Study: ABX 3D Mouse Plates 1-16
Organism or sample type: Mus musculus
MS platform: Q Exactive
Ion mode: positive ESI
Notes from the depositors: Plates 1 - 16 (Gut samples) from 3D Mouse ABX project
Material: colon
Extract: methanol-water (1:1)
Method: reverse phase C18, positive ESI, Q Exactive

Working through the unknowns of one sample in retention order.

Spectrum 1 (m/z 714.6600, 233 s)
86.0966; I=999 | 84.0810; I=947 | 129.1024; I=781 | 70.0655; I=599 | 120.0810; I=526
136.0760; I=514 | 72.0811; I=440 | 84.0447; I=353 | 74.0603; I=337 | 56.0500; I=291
Low-mass fragments fit 136.0760 C8H10NO+, 129.1024 C6H13N2O+, 120.0810 C8H10N+, 86.0966 C5H12N+, 84.0810 C5H10N+, 84.0447 C4H6NO+, 74.0603 C3H8NO+, 72.0811 C4H10N+, 70.0655 C4H8N+, 56.0500 C3H6N+. Commonly read as 136.0760 (tyrosine immonium), 120.0810 (phenylalanine immonium), 86.0966 (leucine or isoleucine immonium), though other structures fit. No confident formula. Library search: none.

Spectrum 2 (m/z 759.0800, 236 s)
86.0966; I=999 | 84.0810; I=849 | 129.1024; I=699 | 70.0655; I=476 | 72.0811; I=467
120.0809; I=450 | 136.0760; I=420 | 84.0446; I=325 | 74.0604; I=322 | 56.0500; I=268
Low-mass fragments fit 136.0760 C8H10NO+, 129.1024 C6H13N2O+, 120.0809 C8H10N+, 86.0966 C5H12N+, 84.0810 C5H10N+, 84.0446 C4H6NO+, 74.0604 C3H8NO+, 72.0811 C4H10N+, 70.0655 C4H8N+, 56.0500 C3H6N+. Commonly read as 136.0760 (tyrosine immonium), 120.0809 (phenylalanine immonium), 86.0966 (leucine or isoleucine immonium), though other structures fit. No confident formula. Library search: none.

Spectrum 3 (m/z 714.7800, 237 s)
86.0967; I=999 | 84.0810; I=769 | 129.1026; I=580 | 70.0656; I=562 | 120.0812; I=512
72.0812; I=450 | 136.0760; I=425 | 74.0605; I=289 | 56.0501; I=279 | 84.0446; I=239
Low-mass fragments fit 136.0760 C8H10NO+, 129.1026 C6H13N2O+, 120.0812 C8H10N+, 86.0967 C5H12N+, 84.0810 C5H10N+, 84.0446 C4H6NO+, 74.0605 C3H8NO+, 72.0812 C4H10N+, 70.0656 C4H8N+, 56.0501 C3H6N+. Commonly read as 136.0760 (tyrosine immonium), 120.0812 (phenylalanine immonium), 86.0967 (leucine or isoleucine immonium), though other structures fit. No confident formula. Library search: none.

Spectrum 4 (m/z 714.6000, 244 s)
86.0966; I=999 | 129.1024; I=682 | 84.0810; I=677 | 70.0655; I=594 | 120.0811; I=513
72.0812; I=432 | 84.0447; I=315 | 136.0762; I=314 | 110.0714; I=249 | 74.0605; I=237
Low-mass fragments fit 136.0762 C8H10NO+, 129.1024 C6H13N2O+, 120.0811 C8H10N+, 110.0714 C5H8N3+, 86.0966 C5H12N+, 84.0810 C5H10N+, 84.0447 C4H6NO+, 74.0605 C3H8NO+, 72.0812 C4H10N+, 70.0655 C4H8N+. Commonly read as 136.0762 (tyrosine immonium), 120.0811 (phenylalanine immonium), 110.0714 (histidine immonium), though other structures fit. Formula candidates: C40H80N3O7+ (96% of fragment height). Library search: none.

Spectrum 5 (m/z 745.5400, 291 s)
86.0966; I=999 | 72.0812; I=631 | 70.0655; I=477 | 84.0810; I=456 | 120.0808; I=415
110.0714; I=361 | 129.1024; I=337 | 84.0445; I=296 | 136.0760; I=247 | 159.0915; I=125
Low-mass fragments fit 159.0915 C10H11N2+, 136.0760 C8H10NO+, 129.1024 C6H13N2O+, 120.0808 C8H10N+, 110.0714 C5H8N3+, 86.0966 C5H12N+, 84.0810 C5H10N+, 84.0445 C4H6NO+, 72.0812 C4H10N+, 70.0655 C4H8N+. Commonly read as 136.0760 (tyrosine immonium), 120.0808 (phenylalanine immonium), 110.0714 (histidine immonium), though other structures fit. No confident formula. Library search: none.

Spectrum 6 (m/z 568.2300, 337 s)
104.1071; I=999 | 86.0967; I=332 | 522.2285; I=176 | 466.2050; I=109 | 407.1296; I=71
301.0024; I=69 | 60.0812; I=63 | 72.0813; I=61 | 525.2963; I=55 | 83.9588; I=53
Low-mass fragments fit 104.1071 C5H14NO+, 86.0967 C5H12N+, 72.0813 C4H10N+, 60.0812 C3H10N+. Commonly read as 104.1071 (choline), though other structures fit. No confident formula. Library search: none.

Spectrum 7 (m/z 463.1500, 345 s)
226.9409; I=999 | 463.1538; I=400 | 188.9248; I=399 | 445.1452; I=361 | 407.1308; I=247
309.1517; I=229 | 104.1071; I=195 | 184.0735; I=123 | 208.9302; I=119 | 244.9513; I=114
Low-mass fragments fit 104.1071 C5H14NO+. Commonly read as 104.1071 (choline), though other structures fit. No confident formula. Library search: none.

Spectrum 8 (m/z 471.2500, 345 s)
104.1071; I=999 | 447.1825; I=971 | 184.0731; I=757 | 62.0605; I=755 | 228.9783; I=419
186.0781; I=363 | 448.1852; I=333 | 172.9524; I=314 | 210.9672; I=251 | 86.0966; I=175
Low-mass fragments fit 104.1071 C5H14NO+, 86.0966 C5H12N+, 62.0605 C2H8NO+. Commonly read as 104.1071 (choline), though other structures fit. No confident formula. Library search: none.

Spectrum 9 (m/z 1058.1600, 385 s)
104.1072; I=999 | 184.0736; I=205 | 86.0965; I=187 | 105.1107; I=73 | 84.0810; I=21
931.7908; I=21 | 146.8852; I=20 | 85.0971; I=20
Low-mass fragments fit 104.1072 C5H14NO+, 86.0965 C5H12N+. Commonly read as 104.1072 (choline), though other structures fit. No confident formula. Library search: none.
